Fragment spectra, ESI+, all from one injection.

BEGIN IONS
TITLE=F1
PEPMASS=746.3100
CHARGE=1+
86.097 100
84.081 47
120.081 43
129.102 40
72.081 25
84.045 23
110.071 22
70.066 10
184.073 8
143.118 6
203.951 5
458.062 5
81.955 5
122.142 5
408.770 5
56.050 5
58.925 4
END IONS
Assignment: Small ions: 143.118 C7H15N2O+, 129.102 C6H13N2O+, 120.081 C8H10N+, 110.071 C5H8N3+, 86.097 C5H12N+, 84.081 C5H10N+, 84.045 C4H6NO+, 72.081 C4H10N+, 70.066 C4H8N+. Possible markers: 120.081 (phenylalanine immonium), 110.071 (histidine immonium), 84.081 (lysine or pipecolate immonium). No confident formula. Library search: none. Retention 4.2 min.

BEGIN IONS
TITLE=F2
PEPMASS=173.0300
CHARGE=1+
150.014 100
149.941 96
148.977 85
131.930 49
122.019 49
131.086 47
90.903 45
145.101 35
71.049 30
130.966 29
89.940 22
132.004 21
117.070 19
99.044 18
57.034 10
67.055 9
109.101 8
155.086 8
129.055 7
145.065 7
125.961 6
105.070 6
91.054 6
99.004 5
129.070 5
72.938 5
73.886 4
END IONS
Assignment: Reads as inorganic or metal-containing ion. Confidence 0.80. Retention 4.9 min.

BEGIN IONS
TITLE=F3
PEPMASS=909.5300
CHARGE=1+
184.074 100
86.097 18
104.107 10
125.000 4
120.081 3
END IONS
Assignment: Small ions: 104.107 C5H14NO+, 86.097 C5H12N+. No confident formula. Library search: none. Retention 5.9 min.

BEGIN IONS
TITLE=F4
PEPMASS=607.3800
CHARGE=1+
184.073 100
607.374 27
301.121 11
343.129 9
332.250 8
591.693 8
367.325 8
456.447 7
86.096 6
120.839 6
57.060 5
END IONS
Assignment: Tentative composition C30H57NO9P+. Retention 7.3 min.

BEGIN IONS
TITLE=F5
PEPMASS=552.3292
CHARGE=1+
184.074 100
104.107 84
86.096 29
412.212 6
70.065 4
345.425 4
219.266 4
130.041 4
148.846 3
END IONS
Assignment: A weak lead: LPC 18:2;O2, C26H50NO9P, [M+H]+. Confidence 0.90. Retention 3.7 min.
Peak assignments: 184.074 C5H15NO4P+; 104.107 C5H14NO+; 86.096 C5H12N+; 70.065 C4H8N+

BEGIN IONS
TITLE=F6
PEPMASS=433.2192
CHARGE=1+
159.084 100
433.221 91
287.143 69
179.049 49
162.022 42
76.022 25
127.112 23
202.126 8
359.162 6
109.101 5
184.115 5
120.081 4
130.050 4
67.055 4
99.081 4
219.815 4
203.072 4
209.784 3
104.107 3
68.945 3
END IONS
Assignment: Ranked ion formulas (unconfirmed): C20H37N2O4S2+ 0.69. The first would be C20H36N2O4S2 as [M+H]+. If C20H37N2O4S2+: fragment formulas: 287.143 C13H23N2O3S+, 202.126 C10H20NOS+, 184.115 C10H18NS+, 162.022 C5H8NO3S+, 159.084 C8H15OS+, 130.050 C5H8NO3+, 127.112 C8H15O+, 120.081 C8H10N+, 109.101 C8H13+, 76.022 C2H6NS+, 67.055 C5H7+. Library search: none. Retention 3.2 min.

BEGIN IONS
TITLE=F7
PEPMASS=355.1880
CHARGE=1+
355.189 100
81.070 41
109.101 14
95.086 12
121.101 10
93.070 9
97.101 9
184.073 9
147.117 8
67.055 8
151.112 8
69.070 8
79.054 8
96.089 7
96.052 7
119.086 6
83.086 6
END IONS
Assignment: Tentative composition C20H28NaO4+. Confidence 0.87. Retention 6.1 min.
Peak assignments: 355.189 C20H28NaO4+ (precursor); 184.073 C9H12O4+•; 151.112 C10H15O+; 147.117 C11H15+; 121.101 C9H13+; 119.086 C9H11+; 109.101 C8H13+; 97.101 C7H13+; 95.086 C7H11+; 93.070 C7H9+; 83.086 C6H11+; 81.070 C6H9+; 79.054 C6H7+; 69.070 C5H9+; 67.055 C5H7+

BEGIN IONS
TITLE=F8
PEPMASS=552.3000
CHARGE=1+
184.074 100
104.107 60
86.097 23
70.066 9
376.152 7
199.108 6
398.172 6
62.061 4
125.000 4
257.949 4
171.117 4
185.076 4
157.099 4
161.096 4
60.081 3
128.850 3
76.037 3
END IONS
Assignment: Small ions: 104.107 C5H14NO+, 86.097 C5H12N+, 70.066 C4H8N+. Possible markers: 104.107 (choline). No confident formula. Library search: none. Retention 4.0 min.

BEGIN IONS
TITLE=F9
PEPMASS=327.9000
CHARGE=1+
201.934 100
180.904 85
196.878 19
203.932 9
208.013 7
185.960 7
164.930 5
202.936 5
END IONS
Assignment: Reads as inorganic or metal-containing ion. Confidence 0.65. Retention 0.2 min.

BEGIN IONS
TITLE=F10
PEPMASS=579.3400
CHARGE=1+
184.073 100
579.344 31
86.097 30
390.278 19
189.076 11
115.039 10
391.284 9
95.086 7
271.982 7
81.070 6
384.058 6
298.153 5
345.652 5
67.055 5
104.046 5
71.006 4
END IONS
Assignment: Tentative composition C27H52N2O9P+. This ion alone may not settle the call. Confidence 0.54. Retention 6.7 min.
Peak assignments: 579.344 C27H52N2O9P+ (precursor); 390.278 C20H41NO4P+; 189.076 C8H13O5+; 184.073 C5H15NO4P+; 115.039 C5H7O3+; 95.086 C7H11+; 86.097 C5H12N+; 81.070 C6H9+; 67.055 C5H7+

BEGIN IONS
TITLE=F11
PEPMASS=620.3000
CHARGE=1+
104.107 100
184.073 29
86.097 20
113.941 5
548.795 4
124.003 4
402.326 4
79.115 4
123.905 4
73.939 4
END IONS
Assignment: Small ions: 104.107 C5H14NO+, 86.097 C5H12N+. Possible markers: 104.107 (choline). Ranked ion formulas (unconfirmed): C39H42NO6+ 0.22. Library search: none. Retention 4.5 min.

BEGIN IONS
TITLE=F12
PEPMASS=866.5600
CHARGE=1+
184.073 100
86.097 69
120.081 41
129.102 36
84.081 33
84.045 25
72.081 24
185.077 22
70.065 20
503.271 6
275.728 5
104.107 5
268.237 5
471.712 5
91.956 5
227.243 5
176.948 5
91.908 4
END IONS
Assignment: Small ions: 129.102 C6H13N2O+, 120.081 C8H10N+, 104.107 C5H14NO+, 86.097 C5H12N+, 84.081 C5H10N+, 84.045 C4H6NO+, 72.081 C4H10N+, 70.065 C4H8N+. Possible markers: 120.081 (phenylalanine immonium), 84.081 (lysine or pipecolate immonium), 84.045 (glutamate or glutamine fragment). No confident formula. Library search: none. Retention 5.5 min.

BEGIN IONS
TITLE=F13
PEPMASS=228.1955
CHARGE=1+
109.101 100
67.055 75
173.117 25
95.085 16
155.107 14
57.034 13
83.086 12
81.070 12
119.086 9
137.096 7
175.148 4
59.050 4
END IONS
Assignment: The ion is C13H26NO2+. A better scan would help confirm this. Confidence 0.95. Retention 4.7 min.
Peak assignments: 175.148 C13H19+; 155.107 C9H15O2+; 119.086 C9H11+; 109.101 C8H13+; 95.085 C7H11+; 83.086 C6H11+; 81.070 C6H9+; 67.055 C5H7+; 57.034 C3H5O+

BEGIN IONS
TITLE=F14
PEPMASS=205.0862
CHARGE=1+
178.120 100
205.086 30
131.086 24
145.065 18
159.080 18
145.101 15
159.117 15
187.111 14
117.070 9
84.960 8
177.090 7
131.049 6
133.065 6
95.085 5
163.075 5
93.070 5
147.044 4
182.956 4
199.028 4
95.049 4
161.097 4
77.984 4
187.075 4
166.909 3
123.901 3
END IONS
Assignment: Tentative composition C12H13O3+. Retention 3.3 min.

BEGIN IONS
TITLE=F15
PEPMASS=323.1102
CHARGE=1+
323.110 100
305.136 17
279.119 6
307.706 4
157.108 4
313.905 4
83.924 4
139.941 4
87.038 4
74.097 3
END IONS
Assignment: Small ions: 157.108 C6H13N4O+, 74.097 C4H12N+. No confident formula. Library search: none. Retention 2.3 min.

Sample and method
Source: Mus musculus
Mass spectrometer: Q Exactive
Preparation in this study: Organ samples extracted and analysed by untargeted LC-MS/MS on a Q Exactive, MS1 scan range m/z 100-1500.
Sample: sex: female
Dataset: ABX 3D Mouse Plates 22-28
Tags: 3DMouse
Repository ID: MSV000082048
